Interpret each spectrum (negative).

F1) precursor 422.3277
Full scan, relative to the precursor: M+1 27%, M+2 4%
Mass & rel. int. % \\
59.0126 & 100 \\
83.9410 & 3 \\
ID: Ion formula probably C25H44NO4-. This scan alone may not settle the call. Retention 2.0 min.

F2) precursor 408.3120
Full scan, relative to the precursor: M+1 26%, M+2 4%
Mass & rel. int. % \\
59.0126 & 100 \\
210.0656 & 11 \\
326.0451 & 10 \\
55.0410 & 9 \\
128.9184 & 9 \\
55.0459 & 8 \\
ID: Ion formula probably C24H42NO4-. This scan alone may not settle the call. Retention 2.0 min.

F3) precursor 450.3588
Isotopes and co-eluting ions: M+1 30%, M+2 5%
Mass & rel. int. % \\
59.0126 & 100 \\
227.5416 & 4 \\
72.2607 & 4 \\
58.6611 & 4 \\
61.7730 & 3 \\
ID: Ion formula probably C27H48NO4-. This scan alone may not settle the call. Retention 2.6 min.

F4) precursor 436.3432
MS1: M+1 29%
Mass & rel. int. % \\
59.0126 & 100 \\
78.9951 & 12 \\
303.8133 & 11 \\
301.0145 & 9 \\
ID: Ion formula probably C26H46NO4-. Retention 2.6 min.

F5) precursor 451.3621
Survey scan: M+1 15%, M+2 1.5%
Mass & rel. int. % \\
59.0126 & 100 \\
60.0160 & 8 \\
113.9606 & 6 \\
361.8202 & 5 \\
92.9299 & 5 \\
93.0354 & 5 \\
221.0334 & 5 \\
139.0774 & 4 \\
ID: Ion formula probably C27H48NO4-. What was isolated is the M+1 isotope of that ion. Retention 2.6 min.

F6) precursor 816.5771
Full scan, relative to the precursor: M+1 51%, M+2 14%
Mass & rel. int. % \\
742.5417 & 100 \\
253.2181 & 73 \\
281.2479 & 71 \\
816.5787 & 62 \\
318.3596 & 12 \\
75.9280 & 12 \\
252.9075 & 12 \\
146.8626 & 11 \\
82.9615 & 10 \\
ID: Likely formula C42H80NO8P ([M+CH3COO]-, ion C44H83NO10P-). Class: Glycerophospholipids. This scan alone may not settle the call. Retention 12.3 min.
Fragment ions: 253.2181 = C16H29O2- | 742.5417 = C41H77NO8P- loss of C3H6O2 | 816.5787 = precursor

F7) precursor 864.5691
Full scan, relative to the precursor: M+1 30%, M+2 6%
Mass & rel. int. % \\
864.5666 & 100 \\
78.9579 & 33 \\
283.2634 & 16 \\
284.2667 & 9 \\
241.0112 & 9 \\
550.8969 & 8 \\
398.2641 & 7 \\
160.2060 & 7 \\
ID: Ion formula C45H84O13P-; adduct and structure open. What was isolated is the M+1 isotope of that ion. Retention 13.4 min.

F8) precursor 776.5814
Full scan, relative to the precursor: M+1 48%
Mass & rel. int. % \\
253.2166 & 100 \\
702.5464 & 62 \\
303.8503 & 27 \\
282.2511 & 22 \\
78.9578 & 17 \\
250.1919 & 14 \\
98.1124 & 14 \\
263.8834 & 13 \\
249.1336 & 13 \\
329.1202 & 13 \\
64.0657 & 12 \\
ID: Ion formula probably C42H83NO9P-. Retention 13.6 min.

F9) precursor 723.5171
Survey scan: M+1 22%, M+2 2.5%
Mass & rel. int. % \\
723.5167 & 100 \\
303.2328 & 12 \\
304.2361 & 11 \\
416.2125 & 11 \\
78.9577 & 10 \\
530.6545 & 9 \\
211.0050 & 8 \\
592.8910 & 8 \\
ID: Ion formula probably C41H73NO7P-. What was isolated is the M+1 isotope of that ion. Retention 13.7 min.

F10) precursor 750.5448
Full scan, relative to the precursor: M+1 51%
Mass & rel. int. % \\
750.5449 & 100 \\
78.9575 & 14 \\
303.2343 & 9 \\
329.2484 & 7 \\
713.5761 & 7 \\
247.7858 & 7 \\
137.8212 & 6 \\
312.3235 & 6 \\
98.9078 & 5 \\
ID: Ion formula probably C43H77NO7P-. Retention 13.9 min.

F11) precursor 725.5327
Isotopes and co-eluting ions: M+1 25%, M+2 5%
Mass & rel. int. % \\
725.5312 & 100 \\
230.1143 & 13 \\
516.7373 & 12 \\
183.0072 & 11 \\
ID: Ion formula probably C41H75NO7P-. What was isolated is the M+1 isotope of that ion. Retention 13.9 min.

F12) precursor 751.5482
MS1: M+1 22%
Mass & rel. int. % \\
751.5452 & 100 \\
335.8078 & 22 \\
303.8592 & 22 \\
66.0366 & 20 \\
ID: Ion formula probably C43H77NO7P-. What was isolated is the M+1 isotope of that ion. Retention 13.9 min.

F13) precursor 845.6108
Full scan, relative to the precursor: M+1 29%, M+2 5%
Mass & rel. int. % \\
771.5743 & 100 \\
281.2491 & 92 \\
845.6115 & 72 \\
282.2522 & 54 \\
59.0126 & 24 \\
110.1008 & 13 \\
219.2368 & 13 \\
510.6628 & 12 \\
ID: Ion formula C46H87NO10P-; adduct and structure open. What was isolated is the M+1 isotope of that ion. Retention 13.9 min.

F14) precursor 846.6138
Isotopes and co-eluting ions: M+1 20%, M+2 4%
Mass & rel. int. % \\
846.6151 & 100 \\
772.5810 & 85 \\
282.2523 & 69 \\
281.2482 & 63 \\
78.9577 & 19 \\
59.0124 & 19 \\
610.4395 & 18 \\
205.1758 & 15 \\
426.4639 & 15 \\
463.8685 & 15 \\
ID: Ion formula probably C46H87NO10P-. What was isolated is the M+2 isotope of that ion. Retention 14.0 min.

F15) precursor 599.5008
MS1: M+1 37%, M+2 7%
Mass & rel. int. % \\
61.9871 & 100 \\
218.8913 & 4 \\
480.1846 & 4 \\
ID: Reads as inorganic or metal-containing ion. Retention 14.0 min.

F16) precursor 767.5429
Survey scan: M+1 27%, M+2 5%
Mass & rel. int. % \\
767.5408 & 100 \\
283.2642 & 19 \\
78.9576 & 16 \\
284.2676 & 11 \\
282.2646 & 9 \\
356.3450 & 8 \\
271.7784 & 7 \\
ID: Ion formula C43H77NO8P-; adduct and structure open. What was isolated is the M+1 isotope of that ion. Retention 14.2 min.

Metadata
Sample origin: Mus musculus
Instrument: Thermo Q Exactive HF hybrid Orbitrap
This injection: treatment: vehicle; material: Cultured cells; chromatography: HILIC; WatersTM CSH-C18 (2.1 x100 mm, 1.7 μm); vehicle: Vehicle
Dataset: Targeting Pancreatic Cancer Metabolic Dependencies through Glutamine Antagonism (Lipidomics mus musculus)
Repository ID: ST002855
